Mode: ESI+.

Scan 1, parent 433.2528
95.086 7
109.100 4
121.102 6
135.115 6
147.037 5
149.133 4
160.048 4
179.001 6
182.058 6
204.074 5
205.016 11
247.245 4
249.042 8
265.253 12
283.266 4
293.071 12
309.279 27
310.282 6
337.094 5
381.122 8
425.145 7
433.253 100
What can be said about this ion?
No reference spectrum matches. No formula scored well. Retention 452 s.

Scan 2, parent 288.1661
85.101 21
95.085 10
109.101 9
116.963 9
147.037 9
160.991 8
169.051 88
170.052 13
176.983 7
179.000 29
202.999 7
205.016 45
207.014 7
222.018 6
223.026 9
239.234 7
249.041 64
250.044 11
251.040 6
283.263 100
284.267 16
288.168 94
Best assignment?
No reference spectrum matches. No formula scored well. Retention 453 s.

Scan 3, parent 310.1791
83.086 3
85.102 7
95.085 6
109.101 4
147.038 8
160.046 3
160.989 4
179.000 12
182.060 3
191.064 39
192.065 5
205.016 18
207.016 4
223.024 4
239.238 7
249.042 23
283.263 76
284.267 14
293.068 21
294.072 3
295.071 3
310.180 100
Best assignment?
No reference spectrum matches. No formula scored well. Retention 454 s.

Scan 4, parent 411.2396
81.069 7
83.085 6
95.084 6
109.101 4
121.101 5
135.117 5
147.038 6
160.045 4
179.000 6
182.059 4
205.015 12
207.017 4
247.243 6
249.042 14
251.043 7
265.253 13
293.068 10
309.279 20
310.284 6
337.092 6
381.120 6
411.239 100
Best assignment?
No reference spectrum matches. No formula scored well. Retention 454 s.

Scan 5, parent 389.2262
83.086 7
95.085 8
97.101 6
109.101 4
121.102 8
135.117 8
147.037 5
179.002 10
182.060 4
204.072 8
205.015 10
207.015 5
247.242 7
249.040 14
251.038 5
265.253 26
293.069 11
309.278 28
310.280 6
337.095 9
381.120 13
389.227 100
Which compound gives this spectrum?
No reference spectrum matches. No formula scored well. Retention 455 s.

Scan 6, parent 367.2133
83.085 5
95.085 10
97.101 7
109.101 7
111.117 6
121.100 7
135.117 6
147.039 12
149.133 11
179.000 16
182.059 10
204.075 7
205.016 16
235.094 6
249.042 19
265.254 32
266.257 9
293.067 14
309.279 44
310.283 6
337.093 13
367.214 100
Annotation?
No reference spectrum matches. No formula scored well. Retention 458 s.

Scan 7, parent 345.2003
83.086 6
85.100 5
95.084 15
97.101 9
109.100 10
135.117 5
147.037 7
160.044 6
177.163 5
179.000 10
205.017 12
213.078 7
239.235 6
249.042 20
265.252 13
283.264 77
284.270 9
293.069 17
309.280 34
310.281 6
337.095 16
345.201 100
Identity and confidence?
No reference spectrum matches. No formula scored well. Retention 459 s.

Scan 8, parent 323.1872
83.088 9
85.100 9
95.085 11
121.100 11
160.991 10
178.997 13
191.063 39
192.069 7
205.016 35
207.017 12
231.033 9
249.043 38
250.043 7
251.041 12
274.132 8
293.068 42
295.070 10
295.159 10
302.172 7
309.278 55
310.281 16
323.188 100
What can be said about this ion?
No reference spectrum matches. No formula scored well. Retention 459 s.

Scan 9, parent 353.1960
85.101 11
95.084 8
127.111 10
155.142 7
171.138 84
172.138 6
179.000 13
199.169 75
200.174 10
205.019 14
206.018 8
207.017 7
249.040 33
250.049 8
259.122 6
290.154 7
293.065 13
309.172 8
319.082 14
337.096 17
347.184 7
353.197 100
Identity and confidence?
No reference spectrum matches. No formula scored well. Retention 459 s.

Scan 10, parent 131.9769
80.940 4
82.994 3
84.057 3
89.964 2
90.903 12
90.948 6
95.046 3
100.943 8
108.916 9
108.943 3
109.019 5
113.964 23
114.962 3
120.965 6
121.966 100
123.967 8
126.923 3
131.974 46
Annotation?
Likely inorganic or metal-containing ion. (p = 0.80). Retention 461 s.

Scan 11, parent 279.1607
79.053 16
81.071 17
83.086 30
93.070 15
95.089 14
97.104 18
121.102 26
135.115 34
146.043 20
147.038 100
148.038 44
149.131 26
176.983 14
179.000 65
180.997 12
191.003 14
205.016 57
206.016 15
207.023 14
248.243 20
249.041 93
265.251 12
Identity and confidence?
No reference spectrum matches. No formula scored well. Retention 462 s.

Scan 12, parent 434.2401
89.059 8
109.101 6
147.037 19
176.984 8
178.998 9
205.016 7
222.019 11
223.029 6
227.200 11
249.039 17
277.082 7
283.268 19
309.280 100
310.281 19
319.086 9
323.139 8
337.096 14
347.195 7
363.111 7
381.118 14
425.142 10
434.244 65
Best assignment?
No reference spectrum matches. No formula scored well. Retention 465 s.

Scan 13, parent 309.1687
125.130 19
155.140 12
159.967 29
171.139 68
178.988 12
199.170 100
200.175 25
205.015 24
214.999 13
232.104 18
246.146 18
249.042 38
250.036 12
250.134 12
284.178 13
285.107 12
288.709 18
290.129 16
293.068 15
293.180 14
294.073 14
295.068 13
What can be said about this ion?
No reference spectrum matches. No formula scored well. Retention 466 s.

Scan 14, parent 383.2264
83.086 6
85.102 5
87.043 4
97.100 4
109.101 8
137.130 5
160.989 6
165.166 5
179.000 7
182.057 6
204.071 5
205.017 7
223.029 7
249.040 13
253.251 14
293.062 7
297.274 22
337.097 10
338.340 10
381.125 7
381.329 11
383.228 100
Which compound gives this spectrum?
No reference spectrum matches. No formula scored well. Retention 466 s.

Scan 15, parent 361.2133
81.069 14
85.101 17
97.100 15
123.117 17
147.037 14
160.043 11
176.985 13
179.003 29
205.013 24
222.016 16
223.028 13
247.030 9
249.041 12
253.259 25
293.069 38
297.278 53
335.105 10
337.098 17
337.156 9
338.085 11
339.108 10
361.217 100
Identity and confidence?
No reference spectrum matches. No formula scored well. Retention 466 s.

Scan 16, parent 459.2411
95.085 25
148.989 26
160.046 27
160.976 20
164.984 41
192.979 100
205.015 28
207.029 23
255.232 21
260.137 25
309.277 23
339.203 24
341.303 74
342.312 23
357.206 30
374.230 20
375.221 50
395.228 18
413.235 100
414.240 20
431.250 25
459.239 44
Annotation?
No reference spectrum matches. No formula scored well. Losses from the precursor: CH2O2 to 413.235. Retention 467 s.

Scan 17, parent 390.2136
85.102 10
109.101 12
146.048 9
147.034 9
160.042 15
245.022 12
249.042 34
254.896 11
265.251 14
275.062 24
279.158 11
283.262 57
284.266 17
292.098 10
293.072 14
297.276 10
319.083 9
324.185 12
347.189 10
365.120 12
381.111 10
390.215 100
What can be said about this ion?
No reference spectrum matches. No formula scored well. Retention 468 s.

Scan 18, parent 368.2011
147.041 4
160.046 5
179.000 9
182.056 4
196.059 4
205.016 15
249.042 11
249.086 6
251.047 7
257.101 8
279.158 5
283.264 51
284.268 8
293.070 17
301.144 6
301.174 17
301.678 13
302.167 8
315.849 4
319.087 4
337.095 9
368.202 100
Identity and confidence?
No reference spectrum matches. No formula scored well. Retention 469 s.

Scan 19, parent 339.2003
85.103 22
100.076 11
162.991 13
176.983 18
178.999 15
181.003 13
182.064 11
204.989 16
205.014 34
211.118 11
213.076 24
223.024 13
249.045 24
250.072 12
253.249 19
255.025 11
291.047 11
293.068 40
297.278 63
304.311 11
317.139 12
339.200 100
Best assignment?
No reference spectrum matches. No formula scored well. Retention 469 s.

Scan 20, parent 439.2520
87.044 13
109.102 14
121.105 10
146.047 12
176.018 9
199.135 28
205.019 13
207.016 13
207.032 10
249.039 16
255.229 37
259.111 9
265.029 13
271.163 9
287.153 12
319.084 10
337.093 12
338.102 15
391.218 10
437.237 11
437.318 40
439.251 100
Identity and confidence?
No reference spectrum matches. No formula scored well. Retention 469 s.

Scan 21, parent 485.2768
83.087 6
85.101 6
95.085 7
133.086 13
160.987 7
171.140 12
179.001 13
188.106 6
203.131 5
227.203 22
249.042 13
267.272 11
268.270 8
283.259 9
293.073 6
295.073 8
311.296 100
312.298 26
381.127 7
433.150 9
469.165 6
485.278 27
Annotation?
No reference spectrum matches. No formula scored well. Retention 474 s.

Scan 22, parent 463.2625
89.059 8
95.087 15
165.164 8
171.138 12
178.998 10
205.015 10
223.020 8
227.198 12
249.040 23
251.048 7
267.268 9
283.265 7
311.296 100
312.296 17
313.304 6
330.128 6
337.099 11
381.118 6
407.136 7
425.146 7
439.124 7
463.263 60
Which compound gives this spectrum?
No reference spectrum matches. No formula scored well. Retention 475 s.

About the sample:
Organism or sample type: Homo sapiens
Instrument: maXis
Study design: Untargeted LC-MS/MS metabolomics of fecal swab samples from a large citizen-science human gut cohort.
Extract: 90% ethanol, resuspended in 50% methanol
Material: feces
Title: AmericanGut3K dataset
Keywords: Fecal
